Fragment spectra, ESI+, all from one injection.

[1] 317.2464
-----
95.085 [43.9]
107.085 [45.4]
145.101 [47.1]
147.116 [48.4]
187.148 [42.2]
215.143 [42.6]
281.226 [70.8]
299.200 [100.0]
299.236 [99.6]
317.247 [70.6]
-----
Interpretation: Likely formula C21H32O2 ([M+H]+, ion C21H33O2+). Class: Steroids and steroid derivatives. (p = 0.75). Retention 277 s.
Ranked candidates for C21H32O2 [M+H]+: 5beta-pregnan-3,20-dione, CC(=O)C1CCC2C3CCC4CC(=O)CCC4(C)C3CCC12C: 0.10; C#CC1CC(O)CC2CCC3C4CCC(O)C4(C)CCC3C12C: 0.04; C=CCC12CCC(O)CC1=CCC1C2CCC2(C)C(O)CCC12: 0.03; pregn-20-yne-3,17-diol, (3alpha,5beta,17alpha)-, C#CC1(O)CCC2C3CCC4CC(O)CCC4(C)C3CCC21C: 0.03; not listed: 0.80
Annotated peaks: 95.085: C7H11+; 107.085: C8H11+; 145.101: C11H13+ (loss of C10H20O2); 147.116: C11H15+ (loss of C10H18O2); 187.148: C14H19+ (loss of C7H14O2); 215.143: C15H19O+ (loss of C6H14O); 281.226: C21H29+ (loss of 2 H2O); 299.236: C21H31O+ (loss of H2O); 317.247: C21H33O2+ (precursor)

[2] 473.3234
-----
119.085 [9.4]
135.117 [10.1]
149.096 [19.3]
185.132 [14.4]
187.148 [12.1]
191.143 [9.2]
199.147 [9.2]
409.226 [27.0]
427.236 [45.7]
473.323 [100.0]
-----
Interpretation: Small ions: 149.096 C10H13O+, 135.117 C10H15+, 119.085 C9H11+. No formula scored well. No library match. Retention 292 s.

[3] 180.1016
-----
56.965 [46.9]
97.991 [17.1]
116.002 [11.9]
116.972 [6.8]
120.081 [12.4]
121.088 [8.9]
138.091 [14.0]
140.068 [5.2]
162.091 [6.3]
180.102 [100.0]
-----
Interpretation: Ion formula C10H14NO2+; adduct and structure open. Retention 258 s.

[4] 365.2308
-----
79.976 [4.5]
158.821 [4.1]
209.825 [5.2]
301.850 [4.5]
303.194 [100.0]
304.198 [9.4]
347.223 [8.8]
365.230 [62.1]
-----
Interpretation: Candidate ion formulas, none certain: C21H33O5+ (score 0.83, explains 41%). If right, neutral C21H32O5, [M+H]+. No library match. Retention 269 s.

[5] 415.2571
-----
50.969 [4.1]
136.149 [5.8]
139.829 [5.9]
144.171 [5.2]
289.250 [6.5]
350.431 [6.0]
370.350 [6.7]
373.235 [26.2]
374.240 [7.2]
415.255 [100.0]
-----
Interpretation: Best ion formula, uncertain: C22H36N2NaO4+. This ion alone may not settle the call. Retention 254 s.

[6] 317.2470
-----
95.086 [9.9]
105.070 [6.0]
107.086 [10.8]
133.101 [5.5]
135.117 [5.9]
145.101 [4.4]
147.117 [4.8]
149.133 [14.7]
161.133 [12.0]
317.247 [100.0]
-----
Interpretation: Likely formula C21H32O2 ([M+H]+, ion C21H33O2+). (p = 0.89). Retention 245 s.
Ranked candidates for C21H32O2 [M+H]+: CC(=O)C1=CCC2C3CCC4CC(O)CCC4(C)C3CCC12C: 0.30; CC(=O)C1CC(=O)C2C3CCC4CCCCC4(C)C3CCC12C: 0.04; not listed: 0.66
Annotated peaks: 95.086: C7H11+; 105.070: C8H9+; 107.086: C8H11+; 133.101: C10H13+ (loss of C11H20O2); 135.117: C10H15+ (loss of C11H18O2); 145.101: C11H13+ (loss of C10H20O2); 147.117: C11H15+ (loss of C10H18O2); 149.133: C11H17+ (loss of C10H16O2); 161.133: C12H17+ (loss of C9H16O2); 317.247: C21H33O2+ (precursor)

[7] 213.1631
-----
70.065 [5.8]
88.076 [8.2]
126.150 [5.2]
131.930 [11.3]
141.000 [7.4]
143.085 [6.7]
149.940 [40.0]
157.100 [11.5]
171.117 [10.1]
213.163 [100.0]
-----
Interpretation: Losses from the precursor: C3H6 to 171.117, C4H8 to 157.100. Small ions: 171.117 C13H15+, 157.100 C12H13+, 143.085 C11H11+. No formula scored well. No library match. Retention 269 s.

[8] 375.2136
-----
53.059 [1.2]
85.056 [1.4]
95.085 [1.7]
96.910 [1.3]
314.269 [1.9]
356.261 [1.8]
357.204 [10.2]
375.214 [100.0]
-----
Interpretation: Likely formula C20H32O5 ([M+Na]+, ion C20H32NaO5+). (p = 0.87). Retention 277 s.
Ranked candidates for C20H32O5 [M+Na]+: Prostaglandin E2, CCCCCC(O)C=CC1C(O)CC(=O)C1CC=CCCCC(=O)O: 0.30; PGI2, CCCCCC(O)C=CC1C(O)CC2OC(=CCCCC(=O)O)CC21: 0.07; PGD2 (LMFA03010004), CCCCCC(O)C=CC1C(=O)CC(O)C1CC=CCCCC(=O)O: 0.04; not listed: 0.59
Annotated peaks: 95.085: C7H11+; 357.204: C20H30NaO4+ (loss of H2O); 375.214: C20H32NaO5+ (precursor)

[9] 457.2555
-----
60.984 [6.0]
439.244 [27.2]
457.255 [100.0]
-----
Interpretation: Ion formula C25H38NaO6+; adduct and structure open. This scan alone may not settle the call. (p = 0.93). Retention 252 s.
Annotated peaks: 439.244: C25H36NaO5+ (loss of H2O); 457.255: C25H38NaO6+ (precursor)

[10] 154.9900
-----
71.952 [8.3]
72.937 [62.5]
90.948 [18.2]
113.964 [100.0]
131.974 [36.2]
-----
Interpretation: Reads as inorganic or metal-containing ion. (p = 0.80). Retention 252 s.

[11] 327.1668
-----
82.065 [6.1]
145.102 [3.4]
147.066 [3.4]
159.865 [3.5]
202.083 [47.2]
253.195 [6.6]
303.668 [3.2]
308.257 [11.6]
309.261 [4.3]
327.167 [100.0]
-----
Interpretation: Best ion formula, uncertain: C17H24N2NaO3+. This scan alone may not settle the call. (p = 0.87). Retention 235 s.
Annotated peaks: 82.065: C5H8N+; 145.102: C11H13+ (loss of C6H11N2NaO3); 202.083: C10H13NNaO2+ (loss of C7H11NO); 327.167: C17H24N2NaO3+ (precursor)

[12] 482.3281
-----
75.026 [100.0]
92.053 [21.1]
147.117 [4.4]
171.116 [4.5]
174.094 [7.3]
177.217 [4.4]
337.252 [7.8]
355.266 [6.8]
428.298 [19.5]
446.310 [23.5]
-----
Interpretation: [M+H]+ of C27H47NO4S; a weak lead is CSCCNC(=O)CCC(C)C1CCC2C3C(O)C(O)C4CC(O)CCC4(C)C3CCC12C or something close to it. (p = 0.51). Retention 275 s.
Ranked candidates for C27H47NO4S [M+H]+: CSCCNC(=O)CCC(C)C1CCC2C3C(O)C(O)C4CC(O)CCC4(C)C3CCC12C: 0.41; CSCCNC(=O)CCC(C)C1CCC2C3C(O)CC4CC(O)CCC4(C)C3CC(O)C12C: 0.23; not listed: 0.36
Annotated peaks: 75.026: C3H7S+; 92.053: C3H10NS+; 147.117: C11H15+; 171.116: C13H15+; 174.094: C8H16NOS+; 337.252: C24H33O+ (loss of C3H15NO3S); 355.266: C21H39O2S+ (loss of C6H9NO2); 428.298: C27H42NOS+ (loss of 3 H2O); 446.310: C27H44NO2S+ (loss of 2 H2O)

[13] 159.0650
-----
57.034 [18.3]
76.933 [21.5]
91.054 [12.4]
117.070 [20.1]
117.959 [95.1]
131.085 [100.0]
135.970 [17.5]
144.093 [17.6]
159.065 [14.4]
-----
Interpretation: Best ion formula, uncertain: C7H11O4+. This scan alone may not settle the call. Retention 240 s.

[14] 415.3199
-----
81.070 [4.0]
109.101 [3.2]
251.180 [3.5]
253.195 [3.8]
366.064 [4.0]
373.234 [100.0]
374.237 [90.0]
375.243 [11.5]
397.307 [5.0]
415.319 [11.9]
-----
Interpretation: Ion formula C27H43O3+; adduct and structure open. This scan alone may not settle the call. Some main peaks are unassigned, so the spectrum may be mixed. Retention 249 s.

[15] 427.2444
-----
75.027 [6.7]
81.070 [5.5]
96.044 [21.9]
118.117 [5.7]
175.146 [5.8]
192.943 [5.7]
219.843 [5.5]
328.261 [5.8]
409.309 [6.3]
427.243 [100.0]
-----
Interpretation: Ion formula C24H36NaO5+; adduct and structure open. This ion alone may not settle the call. Retention 268 s.

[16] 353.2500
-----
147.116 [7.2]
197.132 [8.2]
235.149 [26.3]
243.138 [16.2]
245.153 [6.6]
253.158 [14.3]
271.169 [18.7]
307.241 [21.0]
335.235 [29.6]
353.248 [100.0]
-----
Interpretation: Small ions: 147.116 C11H15+. No formula scored well. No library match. Retention 278 s.

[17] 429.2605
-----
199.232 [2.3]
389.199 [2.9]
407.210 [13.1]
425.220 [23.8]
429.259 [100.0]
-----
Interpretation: Best ion formula, uncertain: C24H38NaO5+. This scan alone may not settle the call. Retention 288 s.

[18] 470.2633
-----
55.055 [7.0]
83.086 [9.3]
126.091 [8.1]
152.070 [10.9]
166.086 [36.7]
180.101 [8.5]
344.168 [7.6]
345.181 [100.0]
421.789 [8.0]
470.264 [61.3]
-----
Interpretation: Small ions: 166.086 C9H12NO2+, 152.070 C8H10NO2+, 126.091 C7H12NO+, 83.086 C6H11+, 55.055 C4H7+. Candidate ion formulas, none certain: C22H42NNaO6P+ (score 0.21, explains 74%). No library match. Retention 234 s.

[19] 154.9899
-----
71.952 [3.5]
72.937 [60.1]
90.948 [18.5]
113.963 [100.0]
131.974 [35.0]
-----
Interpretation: Reads as inorganic or metal-containing ion. (p = 0.80). Retention 283 s.

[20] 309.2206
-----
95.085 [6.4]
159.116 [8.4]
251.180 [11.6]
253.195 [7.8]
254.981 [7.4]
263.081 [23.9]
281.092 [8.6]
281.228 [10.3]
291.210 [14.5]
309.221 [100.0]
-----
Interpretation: Best ion formula, uncertain: C22H29O+. This scan alone may not settle the call. Retention 242 s.

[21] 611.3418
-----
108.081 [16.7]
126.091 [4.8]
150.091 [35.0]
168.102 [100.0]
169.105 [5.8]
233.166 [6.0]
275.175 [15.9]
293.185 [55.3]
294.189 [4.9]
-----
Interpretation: Best ion formula, uncertain: C33H47N4O7+. Class: Tetrapyrroles and derivatives. This scan alone may not settle the call. (p = 0.82). Retention 270 s.
Annotated peaks: 108.081: C7H10N+; 126.091: C7H12NO+; 150.091: C9H12NO+; 168.102: C9H14NO2+; 275.175: C16H23N2O2+; 293.185: C16H25N2O3+

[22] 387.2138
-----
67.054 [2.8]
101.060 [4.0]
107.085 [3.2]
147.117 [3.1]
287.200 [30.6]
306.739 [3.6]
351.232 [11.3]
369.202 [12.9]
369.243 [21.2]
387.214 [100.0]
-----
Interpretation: Likely formula C21H32O5 ([M+Na]+, ion C21H32NaO5+). Retention 266 s.

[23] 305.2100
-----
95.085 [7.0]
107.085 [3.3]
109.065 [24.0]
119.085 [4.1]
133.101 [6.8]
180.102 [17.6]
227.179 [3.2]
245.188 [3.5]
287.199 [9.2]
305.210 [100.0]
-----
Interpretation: Likely formula C19H28O3 ([M+H]+, ion C19H29O3+). (p = 0.81). Retention 235 s.
Ranked candidates for C19H28O3 [M+H]+: CC12CCC(=O)C=C1CCC1C2CCC2(C)C1CCC2(O)O: 0.07; CC1=CC(=O)CC2C1(C)CCC1CC(CC(=O)O)CCC12C: 0.05; CC12CCC3C(CCC4=CC(=O)CCC43C)C1C(O)(O)CC2: 0.03; not listed: 0.85
Annotated peaks: 95.085: C7H11+; 107.085: C8H11+ (loss of C11H18O3); 109.065: C7H9O+ (loss of C12H20O2); 119.085: C9H11+ (loss of C10H18O3); 133.101: C10H13+ (loss of C9H16O3); 227.179: C17H23+ (loss of C2H6O3); 305.210: C19H29O3+ (precursor)

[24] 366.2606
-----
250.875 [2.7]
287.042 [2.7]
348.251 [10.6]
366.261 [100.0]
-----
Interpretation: Best ion formula, uncertain: C19H37NNaO4+. (p = 0.90). Retention 233 s.
Annotated peaks: 348.251: C19H35NNaO3+ (loss of H2O); 366.261: C19H37NNaO4+ (precursor)

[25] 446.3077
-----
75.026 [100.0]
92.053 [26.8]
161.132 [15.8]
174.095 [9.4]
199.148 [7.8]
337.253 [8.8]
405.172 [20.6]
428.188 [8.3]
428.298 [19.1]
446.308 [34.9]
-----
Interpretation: Best ion formula, uncertain: C27H44NO2S+. (p = 0.51). Retention 287 s.
Ranked candidates for C27H45NO3S [M+H-H2O]+: CSCCNC(=O)CCC(C)C1CCC2C3C(=O)CC4CC(O)CCC4(C)C3CCC12C (in silico): 0.14; not listed: 0.86
Annotated peaks: 75.026: C3H7S+; 92.053: C3H10NS+; 161.132: C12H17+; 174.095: C8H16NOS+; 199.148: C15H19+; 337.253: C24H33O+ (loss of C3H11NOS); 428.298: C27H42NOS+ (loss of H2O); 446.308: C27H44NO2S+ (precursor)

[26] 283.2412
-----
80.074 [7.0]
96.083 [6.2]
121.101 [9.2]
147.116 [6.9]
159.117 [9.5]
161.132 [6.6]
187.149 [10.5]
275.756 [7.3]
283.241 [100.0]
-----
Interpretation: Ion formula C21H31+; adduct and structure open. This scan alone may not settle the call. Retention 261 s.

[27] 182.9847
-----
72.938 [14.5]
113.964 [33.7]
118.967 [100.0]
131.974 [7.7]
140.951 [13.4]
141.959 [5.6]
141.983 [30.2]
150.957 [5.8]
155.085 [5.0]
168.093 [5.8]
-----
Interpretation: Reads as inorganic or metal-containing ion. (p = 0.80). Retention 287 s.

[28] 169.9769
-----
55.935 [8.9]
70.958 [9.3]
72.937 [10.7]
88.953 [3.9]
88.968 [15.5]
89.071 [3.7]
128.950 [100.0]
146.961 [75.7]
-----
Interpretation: Reads as inorganic or metal-containing ion. (p = 0.80). Retention 280 s.

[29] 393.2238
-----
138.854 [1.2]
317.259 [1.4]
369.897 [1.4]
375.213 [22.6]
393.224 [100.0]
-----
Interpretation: Likely formula C20H34O6 ([M+Na]+, ion C20H34NaO6+). (p = 0.77). Retention 233 s.
Ranked candidates for C20H34O6 [M+Na]+: 6-keto-PGF1a, CCCCCC(O)C=CC1C(O)CC(O)C1CC(=O)CCCCC(=O)O: 0.34; grayanotoxin III, CC1(O)CC23CC(O)C4(O)C(CC(O)C4(C)C)C(C)(O)C2CCC1C3O: 0.08; Kalmanol, CC1(O)CC2(O)CC(O)C3(O)C(CC(O)C3(C)C)C(C)(O)C3CCC1C32: 0.08; not listed: 0.50
Annotated peaks: 375.213: C20H32NaO5+ (loss of H2O); 393.224: C20H34NaO6+ (precursor)

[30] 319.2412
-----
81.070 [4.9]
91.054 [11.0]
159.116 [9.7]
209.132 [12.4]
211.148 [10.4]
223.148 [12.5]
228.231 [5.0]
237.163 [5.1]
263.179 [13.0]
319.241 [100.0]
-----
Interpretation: Best ion formula, uncertain: C24H31+. (p = 0.77). Retention 268 s.
Annotated peaks: 81.070: C6H9+; 91.054: C7H7+; 159.116: C12H15+ (loss of C12H16); 209.132: C16H17+ (loss of C8H14); 211.148: C16H19+ (loss of C8H12); 223.148: C17H19+ (loss of C7H12); 237.163: C18H21+ (loss of C6H10); 263.179: C20H23+ (loss of C4H8); 319.241: C24H31+ (precursor)

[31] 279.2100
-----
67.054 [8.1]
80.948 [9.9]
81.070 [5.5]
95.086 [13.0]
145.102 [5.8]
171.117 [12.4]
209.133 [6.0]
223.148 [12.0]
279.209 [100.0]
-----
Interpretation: Best ion formula, uncertain: C21H27+. This ion alone may not settle the call. (p = 0.78). Retention 242 s.
Annotated peaks: 67.054: C5H7+; 81.070: C6H9+ (loss of C15H18); 95.086: C7H11+ (loss of C14H16); 145.102: C11H13+ (loss of C10H14); 171.117: C13H15+ (loss of C8H12); 209.133: C16H17+ (loss of C5H10); 223.148: C17H19+ (loss of C4H8); 279.209: C21H27+ (precursor)

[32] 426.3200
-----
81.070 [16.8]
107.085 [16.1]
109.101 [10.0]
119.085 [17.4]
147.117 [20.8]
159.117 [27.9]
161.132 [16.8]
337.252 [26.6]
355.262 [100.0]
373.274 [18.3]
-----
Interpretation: Likely Muricholic acid, CC(CCC(=O)O)C1CCC2C3C(O)C(O)C4CC(O)CCC4(C)C3CCC12C (C24H40O5, [M+NH4]+). Class: Steroids and steroid derivatives. (p = 0.71). Retention 294 s.
Ranked candidates for C24H40O5 [M+NH4]+: Muricholic acid, CC(CCC(=O)O)C1CCC2C3C(O)C(O)C4CC(O)CCC4(C)C3CCC12C: 0.71; CC(CCC(=O)O)C1CCC2C3C(O)CC4CC(O)CCC4(C)C3C(O)CC12C: 0.05; not listed: 0.24
Annotated peaks: 81.070: C6H9+; 107.085: C8H11+; 109.101: C8H13+; 119.085: C9H11+; 147.117: C11H15+; 159.117: C12H15+; 161.132: C12H17+; 337.252: C24H33O+ (loss of H11NO4); 355.262: C24H35O2+ (loss of H9NO3); 373.274: C24H37O3+ (loss of 2 H2O + NH3)

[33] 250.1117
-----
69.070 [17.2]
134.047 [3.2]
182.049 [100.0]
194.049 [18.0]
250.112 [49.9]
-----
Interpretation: [M+H]+ of C11H15N5S; best candidate, uncertain: N-(3-methylbut-2-enyl)-2-methylsulfanyl-7H-purin-6-amine, CSc1nc(NCC=C(C)C)c2[nH]cnc2n1. (p = 0.62). Retention 252 s.
Ranked candidates for C11H15N5S [M+H]+: N-(3-methylbut-2-enyl)-2-methylsulfanyl-7H-purin-6-amine, CSc1nc(NCC=C(C)C)c2[nH]cnc2n1: 0.62; not listed: 0.38
Annotated peaks: 69.070: C5H9+ (loss of C6H7N5S); 182.049: C6H8N5S+ (loss of C5H8); 194.049: C7H8N5S+ (loss of C4H8); 250.112: C11H16N5S+ (precursor)

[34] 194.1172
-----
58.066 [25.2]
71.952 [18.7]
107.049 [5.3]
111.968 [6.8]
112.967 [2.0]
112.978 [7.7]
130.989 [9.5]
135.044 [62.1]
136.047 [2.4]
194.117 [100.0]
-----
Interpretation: Likely formula C11H16NO2 ([M]+, ion C11H16NO2+). (p = 0.81). Retention 239 s.
Ranked candidates for C11H16NO2 [M]+: (4-carboxyphenyl)methyl-trimethylazanium, C[N+](C)(C)Cc1ccc(C(=O)O)cc1: 0.48; (3-carboxyphenyl)methyl-trimethylazanium, C[N+](C)(C)Cc1cccc(C(=O)O)c1: 0.03; not listed: 0.49
Annotated peaks: 58.066: C3H8N+ (loss of C8H8O2); 107.049: C7H7O+ (loss of C4H9NO); 135.044: C8H7O2+ (loss of C3H9N); 194.117: C11H16NO2+ (precursor)

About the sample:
Organism: Rattus norvegicus
Mass spectrometer: Q Exactive
Method: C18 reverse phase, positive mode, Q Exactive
Material: cecum
Setting: site MI
Extract: 50% MeOH
Title: CMI - SEED - Cecum Metabolomics
Repository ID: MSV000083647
